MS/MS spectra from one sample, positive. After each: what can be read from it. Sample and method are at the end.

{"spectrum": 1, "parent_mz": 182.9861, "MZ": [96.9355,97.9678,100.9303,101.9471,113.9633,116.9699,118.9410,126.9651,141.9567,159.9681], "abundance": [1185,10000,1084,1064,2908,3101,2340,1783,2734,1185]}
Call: Reads as inorganic or metal-containing ion. Observed at 1009 s.

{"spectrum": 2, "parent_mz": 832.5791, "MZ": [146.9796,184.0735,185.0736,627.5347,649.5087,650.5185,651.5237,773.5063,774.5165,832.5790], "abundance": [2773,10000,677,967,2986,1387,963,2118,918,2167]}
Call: Best ion formula, uncertain: C46H84NNaO8P+. Likely class: Glycerophospholipids. Observed at 828 s.
Peaks:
- m/z 832.5790 C46H84NNaO8P+ precursor
- m/z 773.5063 C43H75NaO8P+ loss of C3H9N
- m/z 650.5185 C37H74NNaO4P+

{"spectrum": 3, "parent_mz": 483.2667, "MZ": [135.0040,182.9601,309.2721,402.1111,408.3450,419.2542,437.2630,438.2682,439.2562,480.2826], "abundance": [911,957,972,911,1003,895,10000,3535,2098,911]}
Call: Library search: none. Formula candidates: C24H39N2O8+ (score 0.22, explains 50%). Observed at 966 s.

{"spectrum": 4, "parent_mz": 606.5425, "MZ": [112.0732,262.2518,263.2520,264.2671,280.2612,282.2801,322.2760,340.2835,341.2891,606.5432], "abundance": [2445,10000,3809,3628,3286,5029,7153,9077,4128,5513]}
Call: Best ion formula, uncertain: C38H72NO4+. A better scan would help confirm this. Observed at 809 s.

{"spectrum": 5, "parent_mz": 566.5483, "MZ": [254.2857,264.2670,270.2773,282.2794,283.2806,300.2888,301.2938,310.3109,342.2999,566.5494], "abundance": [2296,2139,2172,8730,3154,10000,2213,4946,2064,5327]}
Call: Best ion formula, uncertain: C36H72NO3+. Observed at 804 s.
Peaks:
- m/z 566.5494 C36H72NO3+ precursor
- m/z 342.2999 C20H40NO3+
- m/z 310.3109 C20H40NO+
- m/z 300.2888 C18H38NO2+
- m/z 282.2794 C18H36NO+
- m/z 270.2773 C17H36NO+
- m/z 264.2670 C18H34N+

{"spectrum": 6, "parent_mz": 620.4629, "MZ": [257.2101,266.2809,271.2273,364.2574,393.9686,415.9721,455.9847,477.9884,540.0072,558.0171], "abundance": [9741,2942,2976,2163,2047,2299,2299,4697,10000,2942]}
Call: Composition C33H67NO7P+; not identified further. Much of the strong signal is not assigned to this ion. Observed at 761 s.

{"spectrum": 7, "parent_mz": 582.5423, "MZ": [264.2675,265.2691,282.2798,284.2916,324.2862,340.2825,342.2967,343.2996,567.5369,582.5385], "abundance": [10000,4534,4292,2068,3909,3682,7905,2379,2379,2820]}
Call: Composition C36H72NO4+; not identified further. A better scan would help confirm this. Much of the strong signal is not assigned to this ion. Observed at 825 s.

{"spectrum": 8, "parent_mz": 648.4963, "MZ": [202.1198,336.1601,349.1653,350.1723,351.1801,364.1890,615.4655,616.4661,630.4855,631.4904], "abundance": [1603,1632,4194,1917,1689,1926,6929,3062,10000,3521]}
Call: Best ion formula, uncertain: C42H66NO4+. Observed at 821 s.
Peaks:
- m/z 630.4855 C42H64NO3+ loss of H2O
- m/z 615.4655 C41H61NO3+•
- m/z 364.1890 C23H26NO3+
- m/z 351.1801 C22H25NO3+•
- m/z 350.1723 C22H24NO3+
- m/z 349.1653 C22H23NO3+•

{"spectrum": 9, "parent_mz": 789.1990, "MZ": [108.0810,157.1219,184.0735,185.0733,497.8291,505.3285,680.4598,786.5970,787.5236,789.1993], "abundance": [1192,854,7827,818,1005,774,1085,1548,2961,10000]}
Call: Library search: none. No confident formula. Fragments with one fitting formula: 157.1219 C9H17O2+, 108.0810 C7H10N+. Observed at 861 s.

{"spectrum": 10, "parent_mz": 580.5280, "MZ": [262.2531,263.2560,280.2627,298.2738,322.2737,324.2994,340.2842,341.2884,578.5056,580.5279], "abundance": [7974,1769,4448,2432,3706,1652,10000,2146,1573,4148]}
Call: Best ion formula, uncertain: C36H70NO4+. Observed at 802 s.
Peaks:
- m/z 580.5279 C36H70NO4+ precursor
- m/z 340.2842 C20H38NO3+
- m/z 322.2737 C20H36NO2+
- m/z 298.2738 C18H36NO2+
- m/z 280.2627 C18H34NO+
- m/z 262.2531 C18H32N+

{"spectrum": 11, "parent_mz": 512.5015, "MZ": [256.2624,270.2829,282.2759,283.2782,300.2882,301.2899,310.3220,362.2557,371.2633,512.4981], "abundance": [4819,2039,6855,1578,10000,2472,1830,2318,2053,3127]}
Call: Best ion formula, uncertain: C32H66NO3+. Much of the strong signal is not assigned to this ion. Observed at 759 s.

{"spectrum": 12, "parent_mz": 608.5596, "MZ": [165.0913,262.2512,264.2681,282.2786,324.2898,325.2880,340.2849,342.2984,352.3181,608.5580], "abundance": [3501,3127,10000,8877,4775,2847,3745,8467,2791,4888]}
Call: Best ion formula, uncertain: C38H74NO4+. Observed at 833 s.
Peaks:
- m/z 608.5580 C38H74NO4+ precursor
- m/z 352.3181 C22H42NO2+
- m/z 342.2984 C20H40NO3+
- m/z 340.2849 C20H38NO3+
- m/z 325.2880 C24H37+
- m/z 324.2898 C20H38NO2+
- m/z 282.2786 C18H36NO+
- m/z 264.2681 C18H34N+
- m/z 262.2512 C18H32N+
- m/z 165.0913 C10H13O2+

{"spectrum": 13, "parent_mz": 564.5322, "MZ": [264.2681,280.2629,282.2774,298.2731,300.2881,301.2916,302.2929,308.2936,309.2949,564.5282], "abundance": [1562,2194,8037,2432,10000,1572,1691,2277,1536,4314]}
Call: A weak lead: Cer 36:2;O2, C36H69NO3, [M+H]+. Observed at 778 s.
Peaks:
- m/z 564.5282 C36H70NO3+ precursor
- m/z 308.2936 C20H38NO+
- m/z 300.2881 C18H38NO2+
- m/z 298.2731 C18H36NO2+
- m/z 282.2774 C18H36NO+
- m/z 280.2629 C18H34NO+
- m/z 264.2681 C18H34N+

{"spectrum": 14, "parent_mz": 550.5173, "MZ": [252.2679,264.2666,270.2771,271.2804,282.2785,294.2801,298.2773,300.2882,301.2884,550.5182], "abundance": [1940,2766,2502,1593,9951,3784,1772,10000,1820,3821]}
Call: Best ion formula, uncertain: C35H68NO3+. Observed at 762 s.
Peaks:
- m/z 550.5182 C35H68NO3+ precursor
- m/z 301.2884 C22H37+
- m/z 300.2882 C18H38NO2+
- m/z 282.2785 C18H36NO+
- m/z 270.2771 C17H36NO+
- m/z 264.2666 C18H34N+
- m/z 252.2679 C17H34N+

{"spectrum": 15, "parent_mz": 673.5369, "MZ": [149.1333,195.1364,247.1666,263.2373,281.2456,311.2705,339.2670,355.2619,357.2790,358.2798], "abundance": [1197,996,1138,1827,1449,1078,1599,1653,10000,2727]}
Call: Likely CCCCCCCCC=CCCCCCCCC(=O)OC1CCC2(C)C(C1)CC(O)C1C2CC(O)C2(C)C(C(C)CCC(=O)O)CCC12 or a close isomer (C42H72O6, [M+H]+). Likely class: Steroids and steroid derivatives. Observed at 772 s.
Peaks:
- m/z 357.2790 C24H37O2+
- m/z 355.2619 C24H35O2+
- m/z 339.2670 C24H35O+
- m/z 311.2705 C23H35+
- m/z 281.2456 C18H33O2+
- m/z 263.2373 C18H31O+
- m/z 195.1364 C12H19O2+

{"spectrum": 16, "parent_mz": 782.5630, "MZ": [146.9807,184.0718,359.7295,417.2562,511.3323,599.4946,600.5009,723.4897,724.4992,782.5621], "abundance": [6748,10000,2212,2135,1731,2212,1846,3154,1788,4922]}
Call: Best ion formula, uncertain: C44H81NO8P+. A better scan would help confirm this. Observed at 861 s.

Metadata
Organism or sample type: Mus musculus
Mass spectrometer: maXis
Preparation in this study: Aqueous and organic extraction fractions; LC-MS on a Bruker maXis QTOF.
Sample metadata: extract: aqueous
Project: Mouse dataset
Accession: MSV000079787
